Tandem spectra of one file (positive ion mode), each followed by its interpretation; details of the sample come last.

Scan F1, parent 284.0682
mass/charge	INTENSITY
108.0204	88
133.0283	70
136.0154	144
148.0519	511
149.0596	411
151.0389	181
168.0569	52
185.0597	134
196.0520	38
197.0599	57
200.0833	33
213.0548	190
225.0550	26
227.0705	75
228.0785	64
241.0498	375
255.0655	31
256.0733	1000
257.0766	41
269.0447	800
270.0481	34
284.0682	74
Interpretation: Likely calcium adduct ion: CaC15H16O3+.

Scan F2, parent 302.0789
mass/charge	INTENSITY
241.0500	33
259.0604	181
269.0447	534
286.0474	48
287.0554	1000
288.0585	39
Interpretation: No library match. No formula scored well.

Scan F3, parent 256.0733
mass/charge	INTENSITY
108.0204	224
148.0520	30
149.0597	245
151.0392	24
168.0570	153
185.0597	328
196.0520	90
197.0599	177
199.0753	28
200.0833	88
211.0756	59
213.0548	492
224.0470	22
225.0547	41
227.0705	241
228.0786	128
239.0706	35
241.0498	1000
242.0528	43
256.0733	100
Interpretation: Likely metal adduct ion.

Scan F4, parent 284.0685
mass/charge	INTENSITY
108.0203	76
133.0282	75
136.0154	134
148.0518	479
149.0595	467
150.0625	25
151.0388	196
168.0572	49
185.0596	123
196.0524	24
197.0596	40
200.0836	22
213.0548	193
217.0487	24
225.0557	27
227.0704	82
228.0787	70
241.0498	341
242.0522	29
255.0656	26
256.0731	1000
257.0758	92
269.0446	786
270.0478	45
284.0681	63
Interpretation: Likely calcium adduct ion: CaC15H16O3+.

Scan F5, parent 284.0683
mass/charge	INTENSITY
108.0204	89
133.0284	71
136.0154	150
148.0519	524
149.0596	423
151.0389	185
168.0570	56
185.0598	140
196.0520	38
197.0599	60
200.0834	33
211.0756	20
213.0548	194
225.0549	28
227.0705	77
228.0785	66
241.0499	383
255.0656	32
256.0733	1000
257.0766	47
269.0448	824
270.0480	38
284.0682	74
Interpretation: Likely calcium adduct ion: CaC15H16O3+.

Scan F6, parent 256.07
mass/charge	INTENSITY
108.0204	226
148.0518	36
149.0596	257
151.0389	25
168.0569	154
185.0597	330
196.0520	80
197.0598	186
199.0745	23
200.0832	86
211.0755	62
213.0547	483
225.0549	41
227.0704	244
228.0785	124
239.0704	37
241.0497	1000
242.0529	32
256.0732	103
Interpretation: Likely metal adduct ion.

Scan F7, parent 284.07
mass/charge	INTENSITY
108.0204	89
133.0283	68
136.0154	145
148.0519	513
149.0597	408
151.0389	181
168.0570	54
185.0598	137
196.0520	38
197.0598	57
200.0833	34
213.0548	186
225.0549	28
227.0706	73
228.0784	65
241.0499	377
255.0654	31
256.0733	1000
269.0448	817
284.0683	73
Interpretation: Likely calcium adduct ion: CaC15H16O3+.

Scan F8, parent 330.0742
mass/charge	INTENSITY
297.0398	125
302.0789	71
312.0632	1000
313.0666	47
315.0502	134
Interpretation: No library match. No formula scored well.

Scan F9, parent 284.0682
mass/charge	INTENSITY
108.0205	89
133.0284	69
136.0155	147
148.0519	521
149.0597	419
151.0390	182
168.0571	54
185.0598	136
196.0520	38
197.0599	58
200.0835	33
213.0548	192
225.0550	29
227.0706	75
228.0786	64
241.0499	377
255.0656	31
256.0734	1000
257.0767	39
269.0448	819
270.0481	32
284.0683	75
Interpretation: Likely calcium adduct ion: CaC15H16O3+.

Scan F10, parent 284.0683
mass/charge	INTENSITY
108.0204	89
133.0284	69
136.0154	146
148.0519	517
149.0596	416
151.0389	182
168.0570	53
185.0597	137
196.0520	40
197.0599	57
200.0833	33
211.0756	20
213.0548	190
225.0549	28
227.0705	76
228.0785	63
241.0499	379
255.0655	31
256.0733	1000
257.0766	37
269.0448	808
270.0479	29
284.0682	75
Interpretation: Likely calcium adduct ion: CaC15H16O3+.

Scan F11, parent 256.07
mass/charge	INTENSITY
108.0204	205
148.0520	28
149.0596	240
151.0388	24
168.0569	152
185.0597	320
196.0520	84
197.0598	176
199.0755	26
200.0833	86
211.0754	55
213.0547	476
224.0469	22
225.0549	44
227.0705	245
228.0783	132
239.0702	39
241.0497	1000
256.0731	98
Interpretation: Likely metal adduct ion.

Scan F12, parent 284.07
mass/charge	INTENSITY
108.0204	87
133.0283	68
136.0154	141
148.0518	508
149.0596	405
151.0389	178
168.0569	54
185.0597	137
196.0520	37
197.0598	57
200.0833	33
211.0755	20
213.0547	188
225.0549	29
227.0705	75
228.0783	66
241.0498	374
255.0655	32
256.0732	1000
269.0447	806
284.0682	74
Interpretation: Likely calcium adduct ion: CaC15H16O3+.

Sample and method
Instrument: LTQ Orbitrap
Study design: Reference polyphenol standards (flavonoids) were analysed by direct infusion nanoESI with multi-stage MSn fragmentation to build spectral trees. The aim is compound differentiation and annotation, not a biological comparison.
This injection: run type: standard; material: polyphenol standard compound; extract: 75% methanol with 0.1% formic acid
Title: MSn study of polyphenol standards
Repository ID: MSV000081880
